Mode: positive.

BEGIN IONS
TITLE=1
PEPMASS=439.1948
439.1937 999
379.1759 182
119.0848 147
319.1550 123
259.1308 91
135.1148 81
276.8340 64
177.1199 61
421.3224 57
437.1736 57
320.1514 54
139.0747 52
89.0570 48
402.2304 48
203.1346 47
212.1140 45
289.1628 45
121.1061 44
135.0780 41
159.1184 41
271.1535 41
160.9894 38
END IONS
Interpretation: Tentative composition C20H32NaO9+. A better scan would help confirm this. Retention 4.5 min.

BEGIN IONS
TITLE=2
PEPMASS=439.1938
439.1926 999 C20H32NaO9+ (precursor)
177.1255 118 C10H18NaO+
379.1726 118 C18H28NaO7+
319.1538 109 C18H23O5+
119.0860 78 C9H11+
133.0989 53
437.2425 51
259.1346 49
312.1208 48 C15H20O7+•
121.0589 40
95.0471 37 C4H8NaO+
159.1213 37
161.0927 35 C9H14NaO+
178.1269 32
277.1000 29
210.0577 26
180.0986 26
265.1570 26
79.0519 24
107.0861 24 C8H11+
126.0945 24
108.0891 23
END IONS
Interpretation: Tentative composition C20H32NaO9+. (p = 0.58). Retention 4.5 min.

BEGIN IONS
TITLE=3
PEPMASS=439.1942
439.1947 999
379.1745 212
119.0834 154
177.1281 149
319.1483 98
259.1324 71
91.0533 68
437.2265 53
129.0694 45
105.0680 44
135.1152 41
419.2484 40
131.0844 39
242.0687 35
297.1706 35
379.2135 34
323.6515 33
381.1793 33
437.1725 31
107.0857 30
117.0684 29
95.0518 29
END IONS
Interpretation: Tentative composition C20H32NaO9+. A better scan would help confirm this. Retention 4.5 min.

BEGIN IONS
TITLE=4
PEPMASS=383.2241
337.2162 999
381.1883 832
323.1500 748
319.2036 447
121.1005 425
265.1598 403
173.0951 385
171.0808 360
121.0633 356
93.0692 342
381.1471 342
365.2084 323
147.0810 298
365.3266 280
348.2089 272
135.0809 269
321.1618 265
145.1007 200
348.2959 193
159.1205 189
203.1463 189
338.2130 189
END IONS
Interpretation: Composition C24H31O4+; not identified further. A better scan would help confirm this. Retention 4.6 min.

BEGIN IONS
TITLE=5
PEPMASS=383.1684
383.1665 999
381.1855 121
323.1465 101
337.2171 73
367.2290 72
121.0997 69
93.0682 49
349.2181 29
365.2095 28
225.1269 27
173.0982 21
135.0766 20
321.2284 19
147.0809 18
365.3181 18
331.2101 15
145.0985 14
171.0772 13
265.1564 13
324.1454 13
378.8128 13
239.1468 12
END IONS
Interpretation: Tentative composition C17H28NaO8+. A better scan would help confirm this. Retention 4.6 min.

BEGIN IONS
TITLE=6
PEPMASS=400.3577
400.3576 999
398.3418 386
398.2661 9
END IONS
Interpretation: Tentative composition C27H46NO+. Retention 4.6 min.

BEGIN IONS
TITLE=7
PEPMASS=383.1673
383.1679 999 C17H28NaO8+ (precursor)
367.2271 106
323.1461 92 C15H24NaO6+
121.1003 73 C9H13+
381.1896 66
263.1267 34 C15H19O4+
349.2141 31
173.0940 27 C10H14NaO+
93.0696 26 C7H9+
147.0803 22 C10H11O+
365.3151 19
121.0614 17 C6H10NaO+
79.0515 17
321.1744 16
321.2262 16
135.0810 15 C9H11O+
322.2343 13
171.1153 13 C13H15+
324.1510 13
339.2384 12
368.2278 12
159.0811 11
END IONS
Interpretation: Likely formula C17H28O8 ([M+Na]+, ion C17H28NaO8+). (p = 0.71). Retention 4.6 min.

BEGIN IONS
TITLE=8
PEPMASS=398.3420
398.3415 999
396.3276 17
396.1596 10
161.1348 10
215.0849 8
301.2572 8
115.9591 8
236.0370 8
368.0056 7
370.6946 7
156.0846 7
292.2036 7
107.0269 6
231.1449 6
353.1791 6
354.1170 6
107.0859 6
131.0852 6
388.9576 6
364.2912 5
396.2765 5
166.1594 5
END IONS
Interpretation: Tentative composition C27H44NO+. Retention 4.6 min.

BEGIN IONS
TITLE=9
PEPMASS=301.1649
121.1006 999 C9H13+
93.0703 260 C7H9+
181.1240 105
122.1026 98
299.1935 76
79.0533 73 C6H7+
242.1183 47
162.1379 44
80.0570 43
240.1726 39
282.1666 38
155.0290 37
180.0597 37
277.0363 37
279.0274 37
94.0749 36
259.1497 36
140.1123 35
252.1153 35
107.0835 33
147.1149 33
299.1075 33
END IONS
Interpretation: Likely formula C15H24O6 ([M+H]+, ion C15H25O6+). (p = 0.81). Retention 4.6 min.

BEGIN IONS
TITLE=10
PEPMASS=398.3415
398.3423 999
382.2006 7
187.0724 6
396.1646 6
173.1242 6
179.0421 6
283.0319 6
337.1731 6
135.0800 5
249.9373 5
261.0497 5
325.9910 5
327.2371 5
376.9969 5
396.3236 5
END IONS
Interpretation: Tentative composition C27H44NO+. A better scan would help confirm this. Retention 4.6 min.

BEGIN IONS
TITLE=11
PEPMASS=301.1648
121.0998 999 C9H13+
79.0518 255
93.0706 180 C7H9+
179.1488 140
299.1839 119
239.1599 104
122.1054 103
119.0833 81
91.0530 78 C7H7+
180.1458 59
97.0669 52
139.1106 52 C9H15O+
125.0936 51
256.2583 51
177.1141 49
201.0832 49
269.1427 46
107.0849 43 C8H11+
123.0809 43 C8H11O+
82.0718 41
243.1509 39
124.0897 38
END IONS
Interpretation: Likely formula C15H24O6 ([M+H]+, ion C15H25O6+). (p = 0.79). Retention 4.6 min.

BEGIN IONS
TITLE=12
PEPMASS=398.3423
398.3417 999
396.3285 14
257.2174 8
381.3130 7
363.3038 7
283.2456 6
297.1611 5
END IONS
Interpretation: Composition C27H44NO+; not identified further. Retention 4.6 min.

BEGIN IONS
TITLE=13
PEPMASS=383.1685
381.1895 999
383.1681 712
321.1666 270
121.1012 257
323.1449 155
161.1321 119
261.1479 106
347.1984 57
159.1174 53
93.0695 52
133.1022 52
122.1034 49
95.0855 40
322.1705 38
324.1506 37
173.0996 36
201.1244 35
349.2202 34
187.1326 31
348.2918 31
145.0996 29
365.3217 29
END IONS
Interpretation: Likely formula C17H28O8 ([M+Na]+, ion C17H28NaO8+). Retention 4.6 min.

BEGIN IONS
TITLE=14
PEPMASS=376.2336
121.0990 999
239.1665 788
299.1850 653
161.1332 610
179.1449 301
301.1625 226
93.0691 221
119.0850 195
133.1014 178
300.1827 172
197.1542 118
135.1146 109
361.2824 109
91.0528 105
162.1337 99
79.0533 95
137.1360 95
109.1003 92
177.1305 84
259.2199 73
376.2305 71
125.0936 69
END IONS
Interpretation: Composition C18H34NO7+; not identified further. A better scan would help confirm this. Retention 4.6 min.

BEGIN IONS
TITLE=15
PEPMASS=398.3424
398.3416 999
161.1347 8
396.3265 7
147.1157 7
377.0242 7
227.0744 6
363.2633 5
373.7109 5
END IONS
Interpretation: Tentative composition C27H44NO+. Retention 4.6 min.

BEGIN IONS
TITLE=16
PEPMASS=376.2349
299.1848 999 C16H27O5+
161.1316 839 C12H17+
121.1014 730 C9H13+
179.1418 622 C12H19O+
239.1639 497 C14H23O3+
300.1884 272
105.0686 207 C8H9+
125.0965 207 C8H13O+
301.1548 187
128.1127 161
107.0848 158 C8H11+
290.2221 149
119.0841 131
367.0077 123
94.0715 117
123.0778 117
361.2830 111
80.0569 108
163.1052 105
232.0544 93
197.1483 91
225.1241 91
END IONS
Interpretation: Likely formula C18H30O7 ([M+NH4]+, ion C18H34NO7+). A better scan would help confirm this. (p = 0.88). Retention 4.6 min.

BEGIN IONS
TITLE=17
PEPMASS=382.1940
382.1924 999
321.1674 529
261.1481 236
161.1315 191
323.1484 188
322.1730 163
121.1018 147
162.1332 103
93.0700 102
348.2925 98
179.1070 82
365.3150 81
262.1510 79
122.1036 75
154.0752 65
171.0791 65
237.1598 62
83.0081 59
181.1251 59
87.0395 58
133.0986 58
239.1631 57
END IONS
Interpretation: Fragments with one fitting formula: 161.1315 C12H17+, 121.1018 C9H13+, 93.0700 C7H9+. No confident formula. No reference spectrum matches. Retention 4.6 min.

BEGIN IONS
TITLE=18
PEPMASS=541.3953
117.0904 999 C6H13O2+
175.1338 674
233.1746 312 C12H25O4+
539.2152 196
89.0593 169 C4H9O2+
176.1319 160
115.0745 119 C6H11O2+
291.2162 110 C15H31O5+
367.2646 110
507.3440 110
423.3742 108
101.0955 94 C6H13O+
521.2672 92
110.1087 87
157.0928 83
459.3233 81
503.1607 81
532.5465 81
142.9321 77
286.1667 77
475.0584 77
153.0865 73
END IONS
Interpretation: [M+H]+ of C27H56O10, probably PPG (9), CC(O)COC(C)COC(C)COC(C)COC(C)COC(C)COC(C)COC(C)COC(C)CO. Class: Organooxygen compounds. (p = 0.83). Retention 4.7 min.
Structure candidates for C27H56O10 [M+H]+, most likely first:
  PPG (9), CC(O)COC(C)COC(C)COC(C)COC(C)COC(C)COC(C)COC(C)COC(C)CO (83%)
  something else (17%)

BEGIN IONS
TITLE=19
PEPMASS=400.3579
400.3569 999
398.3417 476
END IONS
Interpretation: Composition C27H46NO+; not identified further. A better scan would help confirm this. Retention 4.7 min.

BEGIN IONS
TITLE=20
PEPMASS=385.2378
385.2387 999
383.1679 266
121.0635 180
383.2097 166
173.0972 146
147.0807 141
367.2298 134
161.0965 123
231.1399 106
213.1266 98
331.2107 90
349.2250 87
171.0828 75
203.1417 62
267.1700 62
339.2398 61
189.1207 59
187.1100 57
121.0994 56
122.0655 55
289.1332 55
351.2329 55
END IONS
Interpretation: Tentative composition C24H33O4+. Retention 4.7 min.

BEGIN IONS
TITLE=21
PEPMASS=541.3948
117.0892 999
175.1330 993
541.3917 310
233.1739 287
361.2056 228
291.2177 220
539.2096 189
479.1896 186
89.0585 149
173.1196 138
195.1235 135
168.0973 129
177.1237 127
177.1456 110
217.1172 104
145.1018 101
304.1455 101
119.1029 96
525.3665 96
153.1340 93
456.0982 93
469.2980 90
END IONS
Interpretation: Composition C27H57O10+; not identified further. A better scan would help confirm this. Retention 4.7 min.

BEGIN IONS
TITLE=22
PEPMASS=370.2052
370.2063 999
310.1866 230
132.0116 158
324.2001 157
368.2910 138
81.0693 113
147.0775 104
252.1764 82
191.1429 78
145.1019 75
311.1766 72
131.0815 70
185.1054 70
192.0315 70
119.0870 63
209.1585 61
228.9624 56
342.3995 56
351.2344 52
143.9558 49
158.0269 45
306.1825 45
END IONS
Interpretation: Tentative composition C19H32NO4S+. A better scan would help confirm this. Retention 4.7 min.

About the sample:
Source: Homo sapiens
Instrument: maXis
Study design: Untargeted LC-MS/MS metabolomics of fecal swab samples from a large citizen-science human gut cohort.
Material: feces
Clinical group: unhealthy (not otherwise specified)
Extract: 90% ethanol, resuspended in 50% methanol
Dataset: AmericanGut3K dataset
